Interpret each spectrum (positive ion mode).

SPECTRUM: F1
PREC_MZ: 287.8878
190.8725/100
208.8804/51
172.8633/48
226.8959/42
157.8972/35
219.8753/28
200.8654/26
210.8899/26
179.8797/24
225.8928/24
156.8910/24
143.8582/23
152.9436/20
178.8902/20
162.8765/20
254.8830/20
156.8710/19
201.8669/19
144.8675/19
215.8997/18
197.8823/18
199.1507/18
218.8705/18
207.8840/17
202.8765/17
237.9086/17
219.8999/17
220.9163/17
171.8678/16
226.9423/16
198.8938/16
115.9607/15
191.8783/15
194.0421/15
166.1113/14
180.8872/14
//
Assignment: Reads as inorganic or metal-containing ion. A better scan would help confirm this. Confidence 0.74. Elutes at 16.6 min.

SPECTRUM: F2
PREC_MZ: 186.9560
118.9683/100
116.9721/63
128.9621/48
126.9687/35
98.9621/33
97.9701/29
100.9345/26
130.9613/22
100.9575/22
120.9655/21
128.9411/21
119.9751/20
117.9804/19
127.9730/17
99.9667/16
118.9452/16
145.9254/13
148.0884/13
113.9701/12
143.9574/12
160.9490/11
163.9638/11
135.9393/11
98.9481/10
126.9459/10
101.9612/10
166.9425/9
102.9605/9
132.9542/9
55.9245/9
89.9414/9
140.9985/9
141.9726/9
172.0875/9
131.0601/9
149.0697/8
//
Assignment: Reads as inorganic or metal-containing ion. Confidence 0.80. Elutes at 16.5 min.

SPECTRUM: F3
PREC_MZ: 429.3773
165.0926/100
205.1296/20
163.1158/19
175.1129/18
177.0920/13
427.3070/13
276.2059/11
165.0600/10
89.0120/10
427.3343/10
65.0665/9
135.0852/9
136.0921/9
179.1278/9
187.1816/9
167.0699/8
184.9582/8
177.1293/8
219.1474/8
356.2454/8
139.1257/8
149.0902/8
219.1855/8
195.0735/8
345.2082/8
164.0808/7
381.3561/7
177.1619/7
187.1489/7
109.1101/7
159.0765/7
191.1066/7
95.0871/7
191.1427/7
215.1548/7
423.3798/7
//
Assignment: Best ion formula, uncertain: C29H49O2+. A better scan would help confirm this. Confidence 0.64. Elutes at 14.1 min.

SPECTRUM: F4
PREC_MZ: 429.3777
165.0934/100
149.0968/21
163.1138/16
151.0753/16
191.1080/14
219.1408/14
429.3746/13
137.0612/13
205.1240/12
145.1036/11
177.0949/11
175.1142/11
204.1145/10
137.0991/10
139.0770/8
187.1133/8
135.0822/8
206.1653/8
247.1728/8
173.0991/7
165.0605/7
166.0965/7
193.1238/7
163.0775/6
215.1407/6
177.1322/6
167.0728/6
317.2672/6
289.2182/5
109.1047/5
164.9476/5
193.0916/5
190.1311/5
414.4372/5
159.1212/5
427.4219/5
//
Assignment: Best ion formula, uncertain: C29H49O2+. A better scan would help confirm this. Confidence 0.78. Elutes at 14.5 min.
Candidates, with the chance of each: 0.30 CC(C)=CCCC(C)CCCC(C)CCCC1(C)CCc2c(C)c(O)c(C)c(C)c2O1 as [M+H]+ | 0.04 13-hydroxy-alpha-tocopherol, Cc1c(C)c2c(c(C)c1O)CCC(C)(CCCC(C)CCCC(C)CCCC(C)CO)O2 as [M+H-H2O]+ | 0.03 Cc1c(C)c2c(c(C)c1O)CCC(C)(CCCC(C)CCCC(C)CCC1CC1C)O2 as [M+H]+ | 0.63 other

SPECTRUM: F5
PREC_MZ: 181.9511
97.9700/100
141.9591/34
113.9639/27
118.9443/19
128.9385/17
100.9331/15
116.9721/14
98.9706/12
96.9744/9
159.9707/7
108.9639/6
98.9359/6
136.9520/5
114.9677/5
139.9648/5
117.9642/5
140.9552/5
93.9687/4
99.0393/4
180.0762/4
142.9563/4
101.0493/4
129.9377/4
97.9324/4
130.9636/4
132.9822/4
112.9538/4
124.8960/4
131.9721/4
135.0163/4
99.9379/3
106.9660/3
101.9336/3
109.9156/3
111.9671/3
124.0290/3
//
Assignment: Reads as inorganic or metal-containing ion. Confidence 0.80. Elutes at 16.6 min.

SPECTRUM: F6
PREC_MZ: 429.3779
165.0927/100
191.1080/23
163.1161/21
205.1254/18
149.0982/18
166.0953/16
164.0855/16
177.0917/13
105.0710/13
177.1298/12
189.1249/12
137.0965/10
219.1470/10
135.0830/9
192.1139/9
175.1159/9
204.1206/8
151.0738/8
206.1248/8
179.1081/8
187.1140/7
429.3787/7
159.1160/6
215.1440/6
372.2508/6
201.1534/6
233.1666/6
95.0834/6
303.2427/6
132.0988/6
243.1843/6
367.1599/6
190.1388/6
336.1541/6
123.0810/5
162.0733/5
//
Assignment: Best ion formula, uncertain: C29H49O2+. A better scan would help confirm this. Confidence 0.89. Elutes at 14.9 min.

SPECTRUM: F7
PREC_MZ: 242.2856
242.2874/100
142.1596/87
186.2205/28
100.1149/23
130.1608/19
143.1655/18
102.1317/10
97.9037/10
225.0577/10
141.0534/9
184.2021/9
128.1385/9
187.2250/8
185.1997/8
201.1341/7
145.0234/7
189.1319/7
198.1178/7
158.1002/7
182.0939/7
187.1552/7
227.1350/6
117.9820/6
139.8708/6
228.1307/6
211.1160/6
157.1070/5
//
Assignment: Composition C16H36N+; not identified further. A better scan would help confirm this. Confidence 0.96. Elutes at 16.1 min.

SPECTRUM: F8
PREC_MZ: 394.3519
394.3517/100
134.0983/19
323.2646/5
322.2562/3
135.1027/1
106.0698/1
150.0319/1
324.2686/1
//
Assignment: Assigned ions: 322.2562 C23H32N+, 134.0983 C9H12N+. [M+H]+ of C28H43N, probably DODPA, CC(C)(C)CC(C)(C)c1ccc(Nc2ccc(C(C)(C)CC(C)(C)C)cc2)cc1. Likely class: Benzene and substituted derivatives. Confidence 0.71. Elutes at 14.1 min.
Candidates for C28H43N [M+H]+, with the chance of each: 0.71 DODPA, CC(C)(C)CC(C)(C)c1ccc(Nc2ccc(C(C)(C)CC(C)(C)C)cc2)cc1 | 0.12 CCCCCC(C)(C)c1ccc(Nc2ccc(C(C)(C)CCCCC)cc2)cc1 | 0.04 CCC(C)(C)C(C)(C)c1ccc(Nc2ccc(C(C)(C)C(C)(C)CC)cc2)cc1 | 0.13 other

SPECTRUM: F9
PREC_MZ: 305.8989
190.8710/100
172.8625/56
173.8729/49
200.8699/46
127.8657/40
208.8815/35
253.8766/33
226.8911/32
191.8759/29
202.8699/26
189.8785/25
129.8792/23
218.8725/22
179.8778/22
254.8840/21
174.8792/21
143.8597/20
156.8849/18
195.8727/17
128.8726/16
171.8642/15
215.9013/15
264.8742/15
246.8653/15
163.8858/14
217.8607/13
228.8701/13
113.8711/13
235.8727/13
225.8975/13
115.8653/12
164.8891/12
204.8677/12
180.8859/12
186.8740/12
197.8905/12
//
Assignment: Reads as inorganic or metal-containing ion. Confidence 0.80. Elutes at 16.5 min.

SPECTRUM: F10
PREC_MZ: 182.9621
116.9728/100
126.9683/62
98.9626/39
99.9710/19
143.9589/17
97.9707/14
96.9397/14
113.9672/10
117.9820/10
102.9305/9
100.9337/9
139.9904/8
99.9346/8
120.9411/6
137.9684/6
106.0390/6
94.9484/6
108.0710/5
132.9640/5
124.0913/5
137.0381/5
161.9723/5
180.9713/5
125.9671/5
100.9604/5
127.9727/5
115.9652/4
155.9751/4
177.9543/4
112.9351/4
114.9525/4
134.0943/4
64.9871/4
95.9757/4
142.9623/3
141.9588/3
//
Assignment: Reads as inorganic or metal-containing ion. Confidence 0.80. Elutes at 16.3 min.

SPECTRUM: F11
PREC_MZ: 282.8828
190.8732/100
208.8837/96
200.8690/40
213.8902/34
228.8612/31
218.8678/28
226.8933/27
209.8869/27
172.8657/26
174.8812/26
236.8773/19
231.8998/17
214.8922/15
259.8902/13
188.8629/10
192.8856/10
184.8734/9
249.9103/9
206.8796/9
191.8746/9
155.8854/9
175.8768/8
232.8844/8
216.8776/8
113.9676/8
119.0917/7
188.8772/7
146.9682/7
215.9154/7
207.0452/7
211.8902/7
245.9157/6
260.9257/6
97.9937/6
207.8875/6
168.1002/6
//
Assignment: Reads as inorganic or metal-containing ion. Confidence 0.80. Elutes at 16.5 min.

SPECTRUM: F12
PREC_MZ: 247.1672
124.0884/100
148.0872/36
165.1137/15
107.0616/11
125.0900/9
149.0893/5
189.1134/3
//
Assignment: Assigned ions: 165.1137 C8H13N4+, 148.0872 C8H10N3+, 124.0884 C6H10N3+, 107.0616 C6H7N2+. Best ion formula, uncertain: C12H19N6+. Confidence 0.74. Elutes at 16.2 min.

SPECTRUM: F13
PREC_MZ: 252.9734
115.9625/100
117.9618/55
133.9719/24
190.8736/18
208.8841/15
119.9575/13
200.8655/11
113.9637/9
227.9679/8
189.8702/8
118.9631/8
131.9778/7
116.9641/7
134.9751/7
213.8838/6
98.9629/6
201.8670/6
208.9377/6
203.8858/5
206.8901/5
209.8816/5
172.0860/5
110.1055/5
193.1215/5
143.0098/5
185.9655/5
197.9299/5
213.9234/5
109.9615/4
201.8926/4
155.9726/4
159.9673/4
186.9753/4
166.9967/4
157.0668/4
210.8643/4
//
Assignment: Reads as inorganic or metal-containing ion. Confidence 0.80. Elutes at 16.4 min.

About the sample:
Source: Homo sapiens
Instrument: maXis
Study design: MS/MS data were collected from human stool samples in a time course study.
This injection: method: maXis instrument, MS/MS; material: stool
Title: Human Stool Study from Human Stool
Keywords: Human, Time Course, Stool
